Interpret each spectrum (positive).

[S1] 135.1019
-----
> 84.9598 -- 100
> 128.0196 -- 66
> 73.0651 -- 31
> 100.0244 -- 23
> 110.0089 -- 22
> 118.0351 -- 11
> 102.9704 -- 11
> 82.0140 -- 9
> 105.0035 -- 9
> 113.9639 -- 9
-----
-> Composition C6H15O3+; not identified further. A better scan would help confirm this. Some main peaks are unassigned, so the spectrum may be mixed. tR 0.2 min.

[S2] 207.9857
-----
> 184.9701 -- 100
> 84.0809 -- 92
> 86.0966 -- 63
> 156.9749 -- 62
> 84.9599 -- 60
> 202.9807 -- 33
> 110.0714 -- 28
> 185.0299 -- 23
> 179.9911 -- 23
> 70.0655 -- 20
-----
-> Probably not a sample metabolite as such: calcium adduct ion, CaC6H6N3OS+. tR 0.2 min.

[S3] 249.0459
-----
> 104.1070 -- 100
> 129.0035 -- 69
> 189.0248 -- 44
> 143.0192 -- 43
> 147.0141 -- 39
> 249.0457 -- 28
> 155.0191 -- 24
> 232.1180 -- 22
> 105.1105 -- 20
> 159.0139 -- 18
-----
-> Neutral losses: C2H4O2 to 189.0248. tR 0.2 min.

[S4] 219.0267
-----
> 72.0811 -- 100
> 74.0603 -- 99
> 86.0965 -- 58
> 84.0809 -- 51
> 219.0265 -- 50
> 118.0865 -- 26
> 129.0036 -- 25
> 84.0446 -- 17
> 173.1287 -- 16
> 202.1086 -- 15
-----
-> By mass alone: 84.0446 C4H6NO+, 74.0603 C3H8NO+. Often a marker: 84.0446 (glutamate or glutamine fragment); isomers are possible. tR 0.3 min.

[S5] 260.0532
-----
> 84.0809 -- 100 <C5H10N+ (CH5O8P lost)>
> 86.0965 -- 71 <C5H12N+ (CH3O8P lost)>
> 85.0285 -- 51 <C4H5O2+ (C2H10NO6P lost)>
> 129.1025 -- 45
> 147.1130 -- 41
> 130.0866 -- 40 <C6H12NO2+ (H3O6P lost)>
> 70.0654 -- 38 <C4H8N+ (C2H7O8P lost)>
> 116.0708 -- 36 <C5H10NO2+ (CH5O6P lost)>
> 260.0531 -- 35 <C6H15NO8P+ precursor>
> 114.0664 -- 20
-----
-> Ion formula probably C6H15NO8P+. The call may need more than this one scan. tR 0.3 min.
Chance of each structure for C6H14NO8P [M+H]+: glycero-3-phosphoserine, NC(COP(=O)(O)OCC(O)CO)C(=O)O (0.52) | NC(COP(=O)(O)OC(CO)CO)C(=O)O (0.03) | none of these (0.45)

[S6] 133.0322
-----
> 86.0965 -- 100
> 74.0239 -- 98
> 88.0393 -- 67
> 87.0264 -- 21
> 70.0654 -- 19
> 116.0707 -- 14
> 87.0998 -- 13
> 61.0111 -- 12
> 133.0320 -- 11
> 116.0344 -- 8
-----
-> Neutral losses: CH2O2 to 87.0264. tR 0.3 min.

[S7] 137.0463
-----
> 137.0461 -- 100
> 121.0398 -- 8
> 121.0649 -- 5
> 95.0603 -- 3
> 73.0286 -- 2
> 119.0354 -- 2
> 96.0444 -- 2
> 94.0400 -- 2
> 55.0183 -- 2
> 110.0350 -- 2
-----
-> Composition C5H5N4O+; not identified further. tR 0.3 min.

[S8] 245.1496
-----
> 245.1497 -- 100 <C11H21N2O4+ precursor>
> 183.1133 -- 32 <C9H15N2O2+ (C2H6O2 lost)>
> 86.0965 -- 24 <C5H12N+ (C6H9NO4 lost)>
> 228.1345 -- 17
> 72.0811 -- 17 <C4H10N+ (C7H11NO4 lost)>
> 229.1184 -- 15 <C10H17N2O4+ (CH4 lost)>
> 118.0865 -- 15 <C5H12NO2+ (C6H9NO2 lost)>
> 100.0758 -- 14 <C5H10NO+ (C6H11NO3 lost)>
> 84.0445 -- 13 <C4H6NO+ (C7H15NO3 lost)>
> 200.1287 -- 12 <C10H18NO3+ (CH3NO lost)>
-----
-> C11H21N2O4+; most likely C11H20N2O4 as [M+H]+. No structure assigned. tR 0.4 min.

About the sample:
Organism: Homo sapiens
Instrument: Q Exactive
Study design: Untargeted metabolomics of human blood plasma, serum and stool samples from a multi-site research program.
Data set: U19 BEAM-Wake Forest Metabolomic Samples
